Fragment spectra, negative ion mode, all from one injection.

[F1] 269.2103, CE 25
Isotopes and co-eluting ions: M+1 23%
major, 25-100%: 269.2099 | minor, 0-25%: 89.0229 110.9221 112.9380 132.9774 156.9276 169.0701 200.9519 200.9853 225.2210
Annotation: Tentative composition C16H29O3-. A better scan would help confirm this. tR 303 s.

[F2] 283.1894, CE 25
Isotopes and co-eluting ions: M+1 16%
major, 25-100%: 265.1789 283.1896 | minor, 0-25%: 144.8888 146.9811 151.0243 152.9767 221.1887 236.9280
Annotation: Tentative composition C16H27O4-. tR 302 s.

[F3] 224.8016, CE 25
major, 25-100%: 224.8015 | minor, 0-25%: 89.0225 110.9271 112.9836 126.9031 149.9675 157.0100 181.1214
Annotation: Reads as inorganic or metal-containing ion. A better scan would help confirm this. Estimated probability 0.78. tR 302 s.

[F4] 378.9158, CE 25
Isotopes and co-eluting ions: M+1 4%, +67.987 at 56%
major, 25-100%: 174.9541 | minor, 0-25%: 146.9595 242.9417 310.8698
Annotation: Reads as inorganic or metal-containing ion. Estimated probability 0.80. tR 301 s.

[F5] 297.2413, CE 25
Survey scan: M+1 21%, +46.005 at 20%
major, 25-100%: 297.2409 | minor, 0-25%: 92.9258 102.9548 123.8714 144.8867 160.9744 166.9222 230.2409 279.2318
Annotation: Tentative composition C18H33O3-. tR 303 s.

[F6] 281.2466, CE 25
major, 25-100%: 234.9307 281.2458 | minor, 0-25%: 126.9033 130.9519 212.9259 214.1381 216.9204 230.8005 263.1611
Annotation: Reads as inorganic or metal-containing ion. Estimated probability 0.80. The spectrum may be mixed. tR 301 s.

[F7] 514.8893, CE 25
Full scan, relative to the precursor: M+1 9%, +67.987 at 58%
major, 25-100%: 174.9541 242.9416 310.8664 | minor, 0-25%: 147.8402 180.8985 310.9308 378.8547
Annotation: Reads as inorganic or metal-containing ion. Estimated probability 0.80. tR 300 s.

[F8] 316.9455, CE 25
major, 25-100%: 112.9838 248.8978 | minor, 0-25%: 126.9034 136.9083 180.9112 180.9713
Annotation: Reads as inorganic or metal-containing ion. Estimated probability 0.80. The spectrum may be mixed. tR 303 s.

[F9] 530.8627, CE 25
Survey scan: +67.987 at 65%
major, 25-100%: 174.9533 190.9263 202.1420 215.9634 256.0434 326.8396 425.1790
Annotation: Reads as inorganic or metal-containing ion. Estimated probability 0.80. tR 301 s.

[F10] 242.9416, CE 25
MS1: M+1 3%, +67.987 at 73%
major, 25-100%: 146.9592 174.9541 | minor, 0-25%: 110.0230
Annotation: Reads as inorganic or metal-containing ion. A better scan would help confirm this. Estimated probability 0.78. tR 301 s.

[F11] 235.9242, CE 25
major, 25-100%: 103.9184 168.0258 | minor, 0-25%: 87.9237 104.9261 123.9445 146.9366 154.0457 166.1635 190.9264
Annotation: Reads as inorganic or metal-containing ion. Estimated probability 0.80. tR 302 s.

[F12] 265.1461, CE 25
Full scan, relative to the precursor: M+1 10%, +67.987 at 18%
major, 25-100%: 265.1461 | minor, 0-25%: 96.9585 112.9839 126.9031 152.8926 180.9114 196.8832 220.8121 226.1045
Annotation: Reads as inorganic or metal-containing ion. Estimated probability 0.80. tR 303 s.

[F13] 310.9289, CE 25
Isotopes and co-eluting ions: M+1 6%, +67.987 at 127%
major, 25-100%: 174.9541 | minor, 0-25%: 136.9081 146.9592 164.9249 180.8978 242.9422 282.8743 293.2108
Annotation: Reads as inorganic or metal-containing ion. Estimated probability 0.80. tR 303 s.

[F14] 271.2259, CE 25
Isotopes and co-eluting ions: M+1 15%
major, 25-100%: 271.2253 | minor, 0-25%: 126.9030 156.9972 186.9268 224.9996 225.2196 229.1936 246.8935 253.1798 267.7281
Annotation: Tentative composition C16H31O3-. A better scan would help confirm this. tR 303 s.

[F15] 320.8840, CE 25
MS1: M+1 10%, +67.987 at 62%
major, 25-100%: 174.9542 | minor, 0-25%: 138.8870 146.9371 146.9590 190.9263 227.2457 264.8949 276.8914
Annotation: Reads as inorganic or metal-containing ion. Estimated probability 0.80. tR 300 s.

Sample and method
Organism or sample type: Mus musculus
MS platform: Thermo Q Exactive Plus Orbitrap
Study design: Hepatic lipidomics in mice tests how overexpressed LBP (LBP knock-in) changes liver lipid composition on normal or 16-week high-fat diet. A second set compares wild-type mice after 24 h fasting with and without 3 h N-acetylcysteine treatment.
Sample: treatment: normal diet; method: negative mode, reversed phase C18; time: 16 weeks; material: liver; genotype: wild type
Study: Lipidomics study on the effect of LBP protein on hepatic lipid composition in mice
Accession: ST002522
